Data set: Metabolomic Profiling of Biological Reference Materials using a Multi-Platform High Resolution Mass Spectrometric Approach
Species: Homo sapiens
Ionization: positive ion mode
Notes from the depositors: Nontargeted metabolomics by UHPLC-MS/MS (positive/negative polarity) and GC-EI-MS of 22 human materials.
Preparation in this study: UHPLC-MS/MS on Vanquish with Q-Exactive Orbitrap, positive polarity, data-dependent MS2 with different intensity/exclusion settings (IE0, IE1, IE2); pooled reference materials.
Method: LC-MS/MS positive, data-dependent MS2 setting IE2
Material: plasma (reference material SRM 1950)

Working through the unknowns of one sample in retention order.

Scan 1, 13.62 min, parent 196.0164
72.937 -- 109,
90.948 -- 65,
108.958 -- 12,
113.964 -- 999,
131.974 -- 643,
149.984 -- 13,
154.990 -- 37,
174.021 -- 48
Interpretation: Likely inorganic or metal-containing ion. (p = 0.80)

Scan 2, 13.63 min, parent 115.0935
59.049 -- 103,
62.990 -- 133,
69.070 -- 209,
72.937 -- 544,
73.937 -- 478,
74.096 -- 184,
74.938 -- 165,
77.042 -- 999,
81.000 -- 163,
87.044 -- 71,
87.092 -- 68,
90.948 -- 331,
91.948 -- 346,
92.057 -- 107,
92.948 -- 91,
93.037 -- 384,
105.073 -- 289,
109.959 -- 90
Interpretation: No formula scored well. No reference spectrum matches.

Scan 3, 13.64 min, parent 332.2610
57.070 -- 146 "C4H9+",
61.011 -- 252 "C2H5S+",
71.086 -- 106 "C5H11+",
81.070 -- 75 "C6H9+",
83.085 -- 150 "C6H11+",
85.101 -- 77 "C6H13+",
95.086 -- 83 "C7H11+",
97.101 -- 97 "C7H13+",
109.101 -- 85 "C8H13+",
121.101 -- 91 "C9H13+",
135.116 -- 90 "C10H15+",
149.132 -- 105 "C11H17+",
163.148 -- 96 "C12H19+",
167.143 -- 91 "C11H19O+",
219.210 -- 307 "C16H27+",
237.221 -- 327 "C16H29O+ (C2H9NOS lost)",
255.231 -- 159 "C16H31O2+ (C2H7NS lost)",
315.235 -- 999 "C18H35O2S+ (NH3 lost)"
Interpretation: Best ion formula, uncertain: C18H38NO2S+. A better scan would help confirm this. (p = 0.72)

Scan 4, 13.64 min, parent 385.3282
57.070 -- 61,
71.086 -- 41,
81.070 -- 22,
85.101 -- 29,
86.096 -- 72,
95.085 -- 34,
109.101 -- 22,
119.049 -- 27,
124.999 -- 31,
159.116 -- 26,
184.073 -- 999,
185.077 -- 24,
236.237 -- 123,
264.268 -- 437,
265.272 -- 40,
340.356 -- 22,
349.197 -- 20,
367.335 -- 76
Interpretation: Small ions: 86.096 C5H12N+, 57.070 C4H9+. No formula scored well. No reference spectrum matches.

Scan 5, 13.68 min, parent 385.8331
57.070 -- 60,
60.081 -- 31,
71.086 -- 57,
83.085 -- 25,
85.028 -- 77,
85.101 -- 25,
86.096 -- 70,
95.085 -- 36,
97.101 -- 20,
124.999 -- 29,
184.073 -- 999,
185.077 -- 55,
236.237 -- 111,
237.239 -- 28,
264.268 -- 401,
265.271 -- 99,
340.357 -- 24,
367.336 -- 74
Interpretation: Small ions: 86.096 C5H12N+, 85.028 C4H5O2+, 71.086 C5H11+, 57.070 C4H9+. No formula scored well. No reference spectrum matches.

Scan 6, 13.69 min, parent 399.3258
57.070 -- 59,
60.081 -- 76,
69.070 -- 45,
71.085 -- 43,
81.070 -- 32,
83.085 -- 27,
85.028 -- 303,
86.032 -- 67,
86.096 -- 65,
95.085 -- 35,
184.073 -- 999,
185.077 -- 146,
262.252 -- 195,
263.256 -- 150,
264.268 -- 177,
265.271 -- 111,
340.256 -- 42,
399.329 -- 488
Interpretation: Small ions: 86.096 C5H12N+, 85.028 C4H5O2+, 60.081 C3H10N+, 57.070 C4H9+. No formula scored well. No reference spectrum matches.

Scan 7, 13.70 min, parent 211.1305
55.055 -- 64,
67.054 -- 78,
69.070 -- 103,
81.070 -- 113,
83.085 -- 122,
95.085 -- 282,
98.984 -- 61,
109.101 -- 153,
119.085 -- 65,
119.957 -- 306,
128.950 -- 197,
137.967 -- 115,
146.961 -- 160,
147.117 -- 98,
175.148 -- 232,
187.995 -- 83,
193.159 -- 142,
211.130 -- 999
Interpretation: Best ion formula, uncertain: C10H20NaO3+. This spectrum alone may not be enough to confirm it.

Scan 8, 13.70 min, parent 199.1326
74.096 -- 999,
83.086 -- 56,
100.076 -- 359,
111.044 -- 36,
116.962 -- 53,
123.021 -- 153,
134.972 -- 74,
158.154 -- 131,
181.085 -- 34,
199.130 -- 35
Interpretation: Ion formula C11H19O3+; adduct and structure open. A better scan would help confirm this.

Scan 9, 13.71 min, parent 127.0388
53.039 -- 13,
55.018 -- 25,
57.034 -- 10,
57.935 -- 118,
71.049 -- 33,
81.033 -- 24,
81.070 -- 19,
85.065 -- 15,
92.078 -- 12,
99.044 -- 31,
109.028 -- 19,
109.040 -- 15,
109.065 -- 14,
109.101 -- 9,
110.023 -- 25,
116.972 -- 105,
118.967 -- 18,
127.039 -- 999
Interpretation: Ion formula C6H7O3+; adduct and structure open.

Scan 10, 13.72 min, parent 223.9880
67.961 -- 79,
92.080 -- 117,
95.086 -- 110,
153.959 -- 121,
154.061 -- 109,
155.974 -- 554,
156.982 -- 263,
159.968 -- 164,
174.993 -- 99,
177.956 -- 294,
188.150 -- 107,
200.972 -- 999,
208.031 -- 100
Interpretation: Likely inorganic or metal-containing ion. (p = 0.80)

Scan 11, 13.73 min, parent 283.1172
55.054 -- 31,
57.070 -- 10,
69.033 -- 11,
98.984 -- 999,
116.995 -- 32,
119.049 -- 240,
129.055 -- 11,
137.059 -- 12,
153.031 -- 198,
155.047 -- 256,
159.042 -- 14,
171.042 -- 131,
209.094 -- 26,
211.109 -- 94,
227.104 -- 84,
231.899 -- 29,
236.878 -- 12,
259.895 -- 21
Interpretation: C14H19O6+; most likely C14H18O6 as [M+H]+. No structure assigned. Some main peaks are unassigned, so the spectrum may be mixed.

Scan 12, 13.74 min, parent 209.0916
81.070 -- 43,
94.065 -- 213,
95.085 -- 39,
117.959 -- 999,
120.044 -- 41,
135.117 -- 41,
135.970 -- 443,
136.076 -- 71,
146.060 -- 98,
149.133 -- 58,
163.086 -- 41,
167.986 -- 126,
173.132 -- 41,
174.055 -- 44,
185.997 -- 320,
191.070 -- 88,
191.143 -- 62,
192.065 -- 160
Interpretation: Ion formula C10H13N2O3+; adduct and structure open. Some main peaks are unassigned, so the spectrum may be mixed.

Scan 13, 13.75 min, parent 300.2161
57.070 -- 30,
62.060 -- 999 "C2H8NO+",
71.086 -- 27,
85.101 -- 26,
86.872 -- 27,
283.263 -- 831
Interpretation: Best ion formula, uncertain: C16H30NO4+. (p = 0.76)

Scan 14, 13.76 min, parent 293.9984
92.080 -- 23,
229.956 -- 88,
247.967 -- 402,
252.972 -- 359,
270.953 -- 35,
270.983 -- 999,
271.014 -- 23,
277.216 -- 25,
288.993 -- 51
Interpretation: Likely inorganic or metal-containing ion. (p = 0.80)

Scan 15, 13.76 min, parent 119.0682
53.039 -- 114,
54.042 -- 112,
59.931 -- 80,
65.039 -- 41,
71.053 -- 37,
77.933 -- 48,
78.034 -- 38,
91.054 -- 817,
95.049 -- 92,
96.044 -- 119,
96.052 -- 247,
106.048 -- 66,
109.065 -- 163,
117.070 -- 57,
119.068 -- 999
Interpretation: Ion formula C8H8N+; adduct and structure open. The selected precursor is its M+1 isotope peak. (p = 0.95)

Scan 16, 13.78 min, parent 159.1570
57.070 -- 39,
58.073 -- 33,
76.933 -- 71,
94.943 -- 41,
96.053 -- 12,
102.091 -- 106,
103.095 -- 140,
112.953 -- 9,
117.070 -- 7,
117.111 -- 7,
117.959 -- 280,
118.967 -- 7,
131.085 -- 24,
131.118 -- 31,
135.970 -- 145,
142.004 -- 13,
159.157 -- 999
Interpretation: Best ion formula, uncertain: C9H20NO+. The selected precursor is its M+1 isotope peak.

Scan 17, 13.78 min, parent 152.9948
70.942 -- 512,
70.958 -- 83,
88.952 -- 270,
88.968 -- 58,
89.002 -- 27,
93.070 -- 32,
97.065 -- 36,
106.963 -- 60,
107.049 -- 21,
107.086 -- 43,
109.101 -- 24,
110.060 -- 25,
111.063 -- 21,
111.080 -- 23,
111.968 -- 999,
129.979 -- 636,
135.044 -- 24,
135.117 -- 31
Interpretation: Likely inorganic or metal-containing ion. (p = 0.80)

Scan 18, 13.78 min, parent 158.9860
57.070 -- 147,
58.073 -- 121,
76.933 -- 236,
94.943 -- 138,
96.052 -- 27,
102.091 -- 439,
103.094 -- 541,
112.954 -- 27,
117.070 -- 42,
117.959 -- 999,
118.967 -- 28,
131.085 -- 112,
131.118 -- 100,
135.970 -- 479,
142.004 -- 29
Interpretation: Likely inorganic or metal-containing ion. (p = 0.80)

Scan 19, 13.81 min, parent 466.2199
60.081 -- 21,
80.049 -- 628 "C5H6N+",
86.096 -- 64 "C5H12N+",
104.107 -- 587 "C5H14NO+",
105.070 -- 37,
184.073 -- 999 "C5H15NO4P+",
193.773 -- 21,
206.126 -- 19,
303.763 -- 22,
372.909 -- 22,
448.283 -- 93
Interpretation: Best ion formula, uncertain: C20H37NO9P+. (p = 0.75)

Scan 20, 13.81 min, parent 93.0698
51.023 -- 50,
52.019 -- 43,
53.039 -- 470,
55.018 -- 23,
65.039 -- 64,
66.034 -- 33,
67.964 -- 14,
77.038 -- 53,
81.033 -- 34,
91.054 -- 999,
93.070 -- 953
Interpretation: Ion formula C7H9+; adduct and structure open.

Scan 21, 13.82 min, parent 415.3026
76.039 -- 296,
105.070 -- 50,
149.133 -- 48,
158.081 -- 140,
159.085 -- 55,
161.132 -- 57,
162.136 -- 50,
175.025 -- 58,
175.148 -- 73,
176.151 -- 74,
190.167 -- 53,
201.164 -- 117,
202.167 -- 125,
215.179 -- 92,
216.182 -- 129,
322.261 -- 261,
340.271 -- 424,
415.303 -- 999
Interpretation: Ion formula C26H40NO3+; adduct and structure open. The selected precursor is its M+1 isotope peak.

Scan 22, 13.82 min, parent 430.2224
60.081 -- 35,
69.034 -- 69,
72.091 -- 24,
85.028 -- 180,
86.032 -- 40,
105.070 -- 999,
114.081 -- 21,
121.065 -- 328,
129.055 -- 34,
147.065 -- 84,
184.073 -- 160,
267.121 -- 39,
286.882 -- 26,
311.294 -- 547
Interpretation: Small ions: 121.065 C8H9O+, 105.070 C8H9+, 85.028 C4H5O2+, 69.034 C4H5O+. No formula scored well. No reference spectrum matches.

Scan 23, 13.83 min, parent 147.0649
55.018 -- 27,
55.054 -- 29,
57.034 -- 49 "C3H5O+ (C3H6O3 lost)",
61.029 -- 45 "C2H5O2+ (C4H6O2 lost)",
64.927 -- 156,
69.034 -- 974 "C4H5O+ (C2H6O3 lost)",
71.049 -- 47 "C4H7O+ (C2H4O3 lost)",
73.028 -- 31,
81.033 -- 54 "C5H5O+ (CH6O3 lost)",
83.049 -- 105 "C5H7O+ (CH2O2 + H2O lost)",
85.028 -- 203 "C4H5O2+ (C2H6O2 lost)",
105.070 -- 46,
105.953 -- 59,
111.044 -- 67 "C6H7O2+ (2 H2O lost)",
119.085 -- 46,
123.964 -- 999,
129.054 -- 28,
147.065 -- 78 "C6H11O4+ precursor"
Interpretation: Ion formula C6H11O4+; adduct and structure open. (p = 1.00).
Structure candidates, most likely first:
Isosorbide, OC1COC2C(O)COC12 as [M+H]+ (21%)
1,5-anhydro-glucitol, OCC1OCC(O)C(O)C1O as [M+H-H2O]+ (8%)
Arabino-2-deoxyhexose, OCC1OC(O)CC(O)C1O as [M+H-H2O]+ (7%)
2-[(1R)-1,2-dihydroxyethyl]oxolane-3,4-diol, OCC(O)C1OCC(O)C1O as [M+H-H2O]+ (5%)
5-[(1R)-1,2-dihydroxyethyl]oxolane-2,4-diol, OCC(O)C1OC(O)CC1O as [M+H-H2O]+ (3%)
other (56%)

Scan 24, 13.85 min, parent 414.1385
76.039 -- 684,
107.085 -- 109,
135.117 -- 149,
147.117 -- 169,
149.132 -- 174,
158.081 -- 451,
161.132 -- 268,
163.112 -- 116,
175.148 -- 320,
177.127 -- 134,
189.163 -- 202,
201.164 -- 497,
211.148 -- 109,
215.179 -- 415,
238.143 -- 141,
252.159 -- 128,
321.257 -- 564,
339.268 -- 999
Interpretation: Small ions: 163.112 C11H15O+, 161.132 C12H17+, 158.081 C7H12NO3+, 149.132 C11H17+, 147.117 C11H15+, 135.117 C10H15+, 107.085 C8H11+, 76.039 C2H6NO2+. No formula scored well. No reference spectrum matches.

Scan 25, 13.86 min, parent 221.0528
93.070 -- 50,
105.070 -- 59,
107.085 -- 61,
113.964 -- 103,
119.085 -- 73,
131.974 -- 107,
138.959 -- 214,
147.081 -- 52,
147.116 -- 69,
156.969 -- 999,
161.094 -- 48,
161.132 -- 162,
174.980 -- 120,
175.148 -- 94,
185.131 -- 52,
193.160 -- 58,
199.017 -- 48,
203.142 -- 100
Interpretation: No formula scored well. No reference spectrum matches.
